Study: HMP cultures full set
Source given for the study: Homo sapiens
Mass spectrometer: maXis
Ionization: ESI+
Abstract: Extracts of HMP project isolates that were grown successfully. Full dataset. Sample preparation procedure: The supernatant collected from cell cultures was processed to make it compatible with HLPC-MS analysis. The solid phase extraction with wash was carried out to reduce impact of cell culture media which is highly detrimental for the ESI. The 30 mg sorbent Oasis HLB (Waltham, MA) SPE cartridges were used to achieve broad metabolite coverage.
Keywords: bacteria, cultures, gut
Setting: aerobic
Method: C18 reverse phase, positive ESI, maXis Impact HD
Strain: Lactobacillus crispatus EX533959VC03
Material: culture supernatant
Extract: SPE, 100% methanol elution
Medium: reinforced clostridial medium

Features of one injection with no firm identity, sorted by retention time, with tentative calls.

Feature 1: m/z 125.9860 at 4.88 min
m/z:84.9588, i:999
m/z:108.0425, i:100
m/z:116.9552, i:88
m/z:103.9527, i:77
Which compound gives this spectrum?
Likely calcium adduct ion: CaC3H4NO2+. This scan alone may not settle the call.

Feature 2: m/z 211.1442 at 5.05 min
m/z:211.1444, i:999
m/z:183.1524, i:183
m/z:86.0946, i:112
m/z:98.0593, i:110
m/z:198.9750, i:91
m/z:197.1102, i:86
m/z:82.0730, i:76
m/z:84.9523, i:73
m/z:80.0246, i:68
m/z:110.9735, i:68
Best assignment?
C11H19N2O2+; most likely C11H18N2O2 as [M+H]+. No structure assigned.

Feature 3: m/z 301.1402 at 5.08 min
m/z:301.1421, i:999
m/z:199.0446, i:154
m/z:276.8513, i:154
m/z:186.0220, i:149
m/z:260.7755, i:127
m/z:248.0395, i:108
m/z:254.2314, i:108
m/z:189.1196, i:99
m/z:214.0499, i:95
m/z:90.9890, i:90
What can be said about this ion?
Tentative composition C16H22NaO4+. This scan alone may not settle the call.

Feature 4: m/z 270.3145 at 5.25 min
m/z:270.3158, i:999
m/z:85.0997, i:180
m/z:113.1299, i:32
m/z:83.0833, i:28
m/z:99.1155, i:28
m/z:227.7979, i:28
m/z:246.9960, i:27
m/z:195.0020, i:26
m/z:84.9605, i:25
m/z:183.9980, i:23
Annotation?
Composition C18H40N+; not identified further.

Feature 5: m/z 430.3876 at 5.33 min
m/z:311.2941, i:999, id:C20H39O2+
m/z:430.3878, i:924, id:C25H52NO4+ precursor
m/z:312.2983, i:252
Which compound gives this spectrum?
[M]+ of C25H52NO4; a weak lead is bis(2-hydroxyethyl)-methyl-(2-octadecanoyloxyethyl)azanium, CCCCCCCCCCCCCCCCCC(=O)OCC[N+](C)(CCO)CCO or something close to it.
Structure candidates, most likely first: 0.62 bis(2-hydroxyethyl)-methyl-(2-octadecanoyloxyethyl)azanium, CCCCCCCCCCCCCCCCCC(=O)OCC[N+](C)(CCO)CCO as [M]+ | 0.04 2-(2-prop-2-enoxyethoxy)ethyl octadecanoate, C=CCOCCOCCOC(=O)CCCCCCCCCCCCCCCCC as [M+NH4]+ | 0.03 2-[2-[2-(methylamino)ethoxy]ethoxy]ethyl octadecanoate, CCCCCCCCCCCCCCCCCC(=O)OCCOCCOCCNC as [M+H]+ | 0.31 not listed

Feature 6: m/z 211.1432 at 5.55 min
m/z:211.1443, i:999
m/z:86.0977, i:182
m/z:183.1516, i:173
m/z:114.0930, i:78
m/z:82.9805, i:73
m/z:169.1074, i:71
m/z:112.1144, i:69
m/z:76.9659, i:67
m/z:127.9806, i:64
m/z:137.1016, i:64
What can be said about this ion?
C11H19N2O2+; most likely C11H18N2O2 as [M+H]+. No structure assigned.

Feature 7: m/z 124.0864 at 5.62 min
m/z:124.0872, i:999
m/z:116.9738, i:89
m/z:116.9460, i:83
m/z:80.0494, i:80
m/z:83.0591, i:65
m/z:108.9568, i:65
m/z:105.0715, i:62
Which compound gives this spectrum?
Composition C6H10N3+; not identified further. This scan alone may not settle the call.

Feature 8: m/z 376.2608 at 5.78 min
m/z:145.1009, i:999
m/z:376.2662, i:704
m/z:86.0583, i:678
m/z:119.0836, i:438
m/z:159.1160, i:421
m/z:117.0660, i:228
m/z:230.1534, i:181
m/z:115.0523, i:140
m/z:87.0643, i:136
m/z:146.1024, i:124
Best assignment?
Fragments with one fitting formula: 159.1160 C12H15+, 145.1009 C11H13+. No formula scored well. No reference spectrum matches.

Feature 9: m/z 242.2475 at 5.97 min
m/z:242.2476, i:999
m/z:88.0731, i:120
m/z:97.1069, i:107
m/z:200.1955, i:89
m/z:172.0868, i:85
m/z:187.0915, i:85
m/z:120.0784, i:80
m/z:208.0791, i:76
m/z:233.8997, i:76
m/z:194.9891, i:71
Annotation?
Tentative composition C15H32NO+. This scan alone may not settle the call.

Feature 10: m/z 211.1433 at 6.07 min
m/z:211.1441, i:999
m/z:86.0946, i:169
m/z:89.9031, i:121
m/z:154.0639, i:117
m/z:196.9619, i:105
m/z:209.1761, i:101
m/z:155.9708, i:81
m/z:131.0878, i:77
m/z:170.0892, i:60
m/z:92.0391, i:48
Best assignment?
Composition C11H19N2O2+; not identified further. This scan alone may not settle the call.

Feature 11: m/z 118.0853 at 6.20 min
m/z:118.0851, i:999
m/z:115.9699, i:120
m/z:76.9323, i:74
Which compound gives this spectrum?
Tentative composition C5H12NO2+. This scan alone may not settle the call.

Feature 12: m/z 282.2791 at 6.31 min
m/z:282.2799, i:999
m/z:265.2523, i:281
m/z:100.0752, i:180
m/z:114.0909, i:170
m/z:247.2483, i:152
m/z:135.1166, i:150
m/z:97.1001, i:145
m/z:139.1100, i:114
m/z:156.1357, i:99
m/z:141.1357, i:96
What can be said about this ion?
Composition C18H36NO+; not identified further.

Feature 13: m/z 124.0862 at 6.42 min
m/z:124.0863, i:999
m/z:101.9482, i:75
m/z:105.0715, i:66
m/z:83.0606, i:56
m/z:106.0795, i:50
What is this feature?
Tentative composition C6H10N3+. This scan alone may not settle the call.

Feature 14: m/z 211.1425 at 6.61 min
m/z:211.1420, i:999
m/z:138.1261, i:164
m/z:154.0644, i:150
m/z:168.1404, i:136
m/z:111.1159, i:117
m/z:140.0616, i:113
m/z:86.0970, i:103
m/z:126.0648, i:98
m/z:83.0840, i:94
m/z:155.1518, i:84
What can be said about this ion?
Tentative composition C11H19N2O2+. This scan alone may not settle the call.

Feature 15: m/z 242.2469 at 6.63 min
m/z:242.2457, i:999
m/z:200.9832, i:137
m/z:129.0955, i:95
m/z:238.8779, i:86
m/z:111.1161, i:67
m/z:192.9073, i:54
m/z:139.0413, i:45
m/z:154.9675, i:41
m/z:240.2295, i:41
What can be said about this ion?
Tentative composition C15H32NO+. This scan alone may not settle the call.
